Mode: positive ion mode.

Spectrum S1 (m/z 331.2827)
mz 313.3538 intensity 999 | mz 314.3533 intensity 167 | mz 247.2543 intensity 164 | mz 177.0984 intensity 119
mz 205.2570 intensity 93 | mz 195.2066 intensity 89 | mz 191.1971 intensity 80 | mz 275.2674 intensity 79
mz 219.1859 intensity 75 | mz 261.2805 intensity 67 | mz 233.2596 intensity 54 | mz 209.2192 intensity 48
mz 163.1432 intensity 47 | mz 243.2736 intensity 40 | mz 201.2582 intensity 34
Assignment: Tentative composition C19H39O4+. A better scan would help confirm this. Some main peaks are unassigned, so the spectrum may be mixed. RT = 25.9 min

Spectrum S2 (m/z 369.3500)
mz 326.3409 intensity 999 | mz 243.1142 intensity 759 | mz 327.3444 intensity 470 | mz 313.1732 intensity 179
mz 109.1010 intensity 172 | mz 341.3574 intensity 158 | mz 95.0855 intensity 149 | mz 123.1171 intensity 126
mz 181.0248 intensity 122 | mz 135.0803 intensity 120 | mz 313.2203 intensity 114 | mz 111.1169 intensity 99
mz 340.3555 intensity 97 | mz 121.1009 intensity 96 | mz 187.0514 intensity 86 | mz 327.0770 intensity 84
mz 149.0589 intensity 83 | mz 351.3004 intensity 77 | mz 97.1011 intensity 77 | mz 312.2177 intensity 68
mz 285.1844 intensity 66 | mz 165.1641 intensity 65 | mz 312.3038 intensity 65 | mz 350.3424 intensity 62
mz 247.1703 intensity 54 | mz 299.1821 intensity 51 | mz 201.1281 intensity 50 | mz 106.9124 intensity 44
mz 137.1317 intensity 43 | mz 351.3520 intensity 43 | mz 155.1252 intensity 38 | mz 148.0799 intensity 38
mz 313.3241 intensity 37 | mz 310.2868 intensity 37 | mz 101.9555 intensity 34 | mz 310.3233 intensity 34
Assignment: Fragments with one fitting formula: 165.1641 C12H21+, 123.1171 C9H15+, 121.1009 C9H13+, 111.1169 C8H15+, 109.1010 C8H13+, 97.1011 C7H13+, 95.0855 C7H11+. RT = 26.0 min

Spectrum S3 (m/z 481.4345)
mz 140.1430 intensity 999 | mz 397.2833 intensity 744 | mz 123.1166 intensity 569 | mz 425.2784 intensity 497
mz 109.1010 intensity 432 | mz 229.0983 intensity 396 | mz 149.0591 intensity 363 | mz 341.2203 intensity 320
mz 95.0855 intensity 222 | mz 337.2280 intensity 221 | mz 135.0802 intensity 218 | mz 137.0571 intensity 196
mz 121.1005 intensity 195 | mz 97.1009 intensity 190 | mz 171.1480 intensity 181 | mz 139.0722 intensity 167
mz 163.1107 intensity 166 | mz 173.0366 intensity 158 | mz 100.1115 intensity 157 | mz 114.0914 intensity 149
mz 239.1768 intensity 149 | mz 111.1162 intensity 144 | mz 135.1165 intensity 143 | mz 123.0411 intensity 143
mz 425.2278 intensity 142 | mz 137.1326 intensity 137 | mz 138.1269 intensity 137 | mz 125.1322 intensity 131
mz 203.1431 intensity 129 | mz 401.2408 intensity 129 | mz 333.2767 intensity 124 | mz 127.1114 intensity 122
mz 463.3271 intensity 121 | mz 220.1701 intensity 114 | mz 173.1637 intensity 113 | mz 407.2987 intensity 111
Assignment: Fragments with one fitting formula: 140.1430 C9H18N+, 138.1269 C9H16N+, 137.1326 C10H17+, 135.1165 C10H15+, 125.1322 C9H17+, 123.1166 C9H15+, 121.1005 C9H13+, 114.0914 C6H12NO+, 111.1162 C8H15+, 109.1010 C8H13+, 100.1115 C6H14N+, 97.1009 C7H13+, 95.0855 C7H11+. RT = 26.1 min

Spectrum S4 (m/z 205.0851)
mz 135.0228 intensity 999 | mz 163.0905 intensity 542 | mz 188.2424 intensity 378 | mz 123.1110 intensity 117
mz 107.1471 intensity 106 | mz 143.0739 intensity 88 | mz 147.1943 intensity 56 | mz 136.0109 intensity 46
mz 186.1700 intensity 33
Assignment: Tentative composition C12H13O3+. Some main peaks are unassigned, so the spectrum may be mixed. RT = 26.1 min

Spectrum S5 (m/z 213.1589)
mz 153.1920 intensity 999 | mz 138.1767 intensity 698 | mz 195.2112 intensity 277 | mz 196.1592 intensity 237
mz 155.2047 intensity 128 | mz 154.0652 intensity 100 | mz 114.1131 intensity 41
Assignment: Composition C11H21N2O2+; not identified further. A better scan would help confirm this. Some main peaks are unassigned, so the spectrum may be mixed. RT = 26.1 min

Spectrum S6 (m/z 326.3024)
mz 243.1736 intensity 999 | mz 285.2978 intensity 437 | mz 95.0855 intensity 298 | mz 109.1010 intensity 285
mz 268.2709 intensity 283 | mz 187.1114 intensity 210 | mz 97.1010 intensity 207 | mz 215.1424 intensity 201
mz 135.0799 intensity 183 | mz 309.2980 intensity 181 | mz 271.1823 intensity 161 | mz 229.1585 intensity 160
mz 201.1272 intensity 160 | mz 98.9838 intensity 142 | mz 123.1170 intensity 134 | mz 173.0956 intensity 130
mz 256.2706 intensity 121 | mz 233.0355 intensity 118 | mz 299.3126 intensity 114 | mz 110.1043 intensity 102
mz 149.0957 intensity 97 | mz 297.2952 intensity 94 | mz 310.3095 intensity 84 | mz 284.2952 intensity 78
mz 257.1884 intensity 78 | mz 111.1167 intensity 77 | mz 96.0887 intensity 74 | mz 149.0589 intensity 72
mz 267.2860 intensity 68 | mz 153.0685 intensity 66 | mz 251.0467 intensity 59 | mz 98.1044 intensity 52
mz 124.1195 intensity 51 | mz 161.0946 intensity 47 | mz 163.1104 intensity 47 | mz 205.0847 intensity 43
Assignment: Fragments with one fitting formula: 123.1170 C9H15+, 111.1167 C8H15+, 109.1010 C8H13+, 97.1010 C7H13+, 95.0855 C7H11+. RT = 26.1 min

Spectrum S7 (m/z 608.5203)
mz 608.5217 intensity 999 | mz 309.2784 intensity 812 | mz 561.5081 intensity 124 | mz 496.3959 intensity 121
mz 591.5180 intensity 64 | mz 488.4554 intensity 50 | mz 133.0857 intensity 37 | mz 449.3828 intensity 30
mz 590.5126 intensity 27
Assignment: Reads as inorganic or metal-containing ion. A better scan would help confirm this. Confidence 0.78. RT = 26.1 min

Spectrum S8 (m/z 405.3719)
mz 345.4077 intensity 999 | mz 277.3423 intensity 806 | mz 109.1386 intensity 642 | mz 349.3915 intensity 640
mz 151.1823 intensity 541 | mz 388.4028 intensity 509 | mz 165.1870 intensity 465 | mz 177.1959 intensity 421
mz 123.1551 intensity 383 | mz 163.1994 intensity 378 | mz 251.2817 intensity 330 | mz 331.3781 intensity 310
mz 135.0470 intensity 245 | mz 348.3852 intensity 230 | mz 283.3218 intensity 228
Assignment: Tentative composition C27H49O2+. A better scan would help confirm this. Some main peaks are unassigned, so the spectrum may be mixed. RT = 26.2 min

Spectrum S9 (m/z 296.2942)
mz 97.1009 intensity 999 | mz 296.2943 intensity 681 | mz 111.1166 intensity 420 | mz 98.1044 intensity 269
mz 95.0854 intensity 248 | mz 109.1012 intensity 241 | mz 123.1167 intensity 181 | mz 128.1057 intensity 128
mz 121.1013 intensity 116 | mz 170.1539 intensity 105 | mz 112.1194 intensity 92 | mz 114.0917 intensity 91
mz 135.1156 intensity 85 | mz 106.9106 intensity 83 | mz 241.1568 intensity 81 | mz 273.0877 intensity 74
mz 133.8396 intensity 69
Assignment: Tentatively the lipid FA 19:1 amide (C19H37NO, [M+H]+). Confidence 0.51. RT = 26.2 min.
Annotated peaks: 296.2943 C19H38NO+ precursor; 170.1539 C10H20NO+ loss of C9H18; 135.1156 C10H15+ loss of C9H23NO; 128.1057 C7H14NO+ loss of C12H24; 123.1167 C9H15+ loss of C10H23NO; 121.1013 C9H13+ loss of C10H25NO; 114.0917 C6H12NO+ loss of C13H26; 111.1166 C8H15+ loss of C11H23NO; 109.1012 C8H13+ loss of C11H25NO; 97.1009 C7H13+ loss of C12H25NO; 95.0854 C7H11+

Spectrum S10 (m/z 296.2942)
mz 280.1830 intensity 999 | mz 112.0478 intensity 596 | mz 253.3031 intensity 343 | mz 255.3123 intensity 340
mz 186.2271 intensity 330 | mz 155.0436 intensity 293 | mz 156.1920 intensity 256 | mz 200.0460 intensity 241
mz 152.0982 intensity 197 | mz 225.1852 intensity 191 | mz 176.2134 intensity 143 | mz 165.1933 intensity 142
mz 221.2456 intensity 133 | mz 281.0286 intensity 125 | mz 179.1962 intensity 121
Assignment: Composition C19H38NO+; not identified further. A better scan would help confirm this. Some main peaks are unassigned, so the spectrum may be mixed. RT = 26.2 min

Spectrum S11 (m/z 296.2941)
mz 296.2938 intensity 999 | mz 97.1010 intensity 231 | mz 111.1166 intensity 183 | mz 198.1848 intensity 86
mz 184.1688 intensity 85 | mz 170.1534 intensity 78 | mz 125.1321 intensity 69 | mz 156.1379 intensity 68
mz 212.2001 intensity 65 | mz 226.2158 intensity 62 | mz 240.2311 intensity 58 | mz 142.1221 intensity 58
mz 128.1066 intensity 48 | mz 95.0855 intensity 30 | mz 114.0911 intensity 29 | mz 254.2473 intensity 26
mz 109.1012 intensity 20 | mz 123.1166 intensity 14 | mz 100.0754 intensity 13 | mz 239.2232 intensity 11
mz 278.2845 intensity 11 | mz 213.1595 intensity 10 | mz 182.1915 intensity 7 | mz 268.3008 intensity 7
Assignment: Likely formula C19H37NO ([M+H]+, ion C19H38NO+). Confidence 0.96. RT = 26.2 min.
Annotated peaks: 296.2938 C19H38NO+ precursor; 278.2845 C19H36N+ loss of H2O; 254.2473 C16H32NO+ loss of C3H6; 240.2311 C15H30NO+ loss of C4H8; 226.2158 C14H28NO+ loss of C5H10; 212.2001 C13H26NO+ loss of C6H12; 198.1848 C12H24NO+ loss of C7H14; 184.1688 C11H22NO+ loss of C8H16; 170.1534 C10H20NO+ loss of C9H18; 156.1379 C9H18NO+ loss of C10H20; 142.1221 C8H16NO+ loss of C11H22; 128.1066 C7H14NO+ loss of C12H24; 125.1321 C9H17+ loss of C10H21NO; 123.1166 C9H15+ loss of C10H23NO; 114.0911 C6H12NO+ loss of C13H26; 111.1166 C8H15+ loss of C11H23NO; 109.1012 C8H13+ loss of C11H25NO; 100.0754 C5H10NO+ loss of C14H28; 97.1010 C7H13+ loss of C12H25NO; 95.0855 C7H11+

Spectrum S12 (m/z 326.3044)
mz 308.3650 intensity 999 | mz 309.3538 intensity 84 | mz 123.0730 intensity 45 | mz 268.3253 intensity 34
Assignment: Composition C20H40NO2+; not identified further. Some main peaks are unassigned, so the spectrum may be mixed. RT = 26.3 min

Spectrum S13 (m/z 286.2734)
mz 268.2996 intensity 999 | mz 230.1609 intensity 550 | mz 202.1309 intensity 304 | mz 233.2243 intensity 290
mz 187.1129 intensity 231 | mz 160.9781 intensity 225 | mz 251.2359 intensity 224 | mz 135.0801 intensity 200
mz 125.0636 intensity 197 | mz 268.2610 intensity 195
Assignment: Composition C17H36NO2+; not identified further. RT = 26.3 min

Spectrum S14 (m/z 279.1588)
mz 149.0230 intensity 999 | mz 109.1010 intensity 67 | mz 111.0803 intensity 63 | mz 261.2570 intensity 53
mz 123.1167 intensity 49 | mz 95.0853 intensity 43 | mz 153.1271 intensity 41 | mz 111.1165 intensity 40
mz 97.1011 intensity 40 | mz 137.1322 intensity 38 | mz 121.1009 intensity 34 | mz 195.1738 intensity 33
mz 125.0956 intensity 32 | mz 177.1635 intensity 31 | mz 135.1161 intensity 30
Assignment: Likely formula C16H22O4 ([M+H]+, ion C16H23O4+). Class: Benzene and substituted derivatives. Confidence 1.00. RT = 26.5 min.
Chance of each structure for C16H22O4 [M+H]+: Dibutyl phthalate, CCCCOC(=O)c1ccccc1C(=O)OCCCC: 0.27; Diisobutyl phthalate, CC(C)COC(=O)c1ccccc1C(=O)OCC(C)C: 0.10; MEHP, CCCCC(CC)COC(=O)c1ccccc1C(=O)O: 0.10; Octyl hydrogen phthalate, CCCCCCCCOC(=O)c1ccccc1C(=O)O: 0.08; di-sec-butyl phthalate, CCC(C)OC(=O)c1ccccc1C(=O)OC(C)CC: 0.04; something else: 0.41
Annotated peaks: 153.1271 C10H17O+ loss of C6H6O3; 149.0230 C8H5O3+ loss of C8H18O; 123.1167 C9H15+ loss of C7H8O4; 111.0803 C7H11O+ loss of C9H12O3; 109.1010 C8H13+ loss of C8H10O4; 95.0853 C7H11+ loss of C9H12O4

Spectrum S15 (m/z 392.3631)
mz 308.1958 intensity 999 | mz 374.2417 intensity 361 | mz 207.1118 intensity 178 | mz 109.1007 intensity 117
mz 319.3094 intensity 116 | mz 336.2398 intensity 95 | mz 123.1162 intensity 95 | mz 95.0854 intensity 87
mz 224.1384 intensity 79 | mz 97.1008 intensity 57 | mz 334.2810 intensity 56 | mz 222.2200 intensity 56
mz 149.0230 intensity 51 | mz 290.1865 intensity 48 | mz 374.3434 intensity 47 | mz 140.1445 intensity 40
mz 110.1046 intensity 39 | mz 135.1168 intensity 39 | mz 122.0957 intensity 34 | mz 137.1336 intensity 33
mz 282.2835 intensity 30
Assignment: Tentative composition C24H46N3O+. A better scan would help confirm this. Some main peaks are unassigned, so the spectrum may be mixed. RT = 26.5 min

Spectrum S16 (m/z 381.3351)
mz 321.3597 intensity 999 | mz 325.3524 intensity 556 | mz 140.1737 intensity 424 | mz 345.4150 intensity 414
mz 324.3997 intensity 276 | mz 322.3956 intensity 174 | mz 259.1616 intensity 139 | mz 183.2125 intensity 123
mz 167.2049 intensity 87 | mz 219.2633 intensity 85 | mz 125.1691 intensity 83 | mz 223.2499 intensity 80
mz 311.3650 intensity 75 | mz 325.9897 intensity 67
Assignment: Composition C24H45O3+; not identified further. A better scan would help confirm this. Some main peaks are unassigned, so the spectrum may be mixed. RT = 26.7 min

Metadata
Sample origin: Homo sapiens
Acquired on: LTQ Orbitrap Velos
Material: primary human airway epithelial cells
Time: 12 h
Treatment: mock infection
Method: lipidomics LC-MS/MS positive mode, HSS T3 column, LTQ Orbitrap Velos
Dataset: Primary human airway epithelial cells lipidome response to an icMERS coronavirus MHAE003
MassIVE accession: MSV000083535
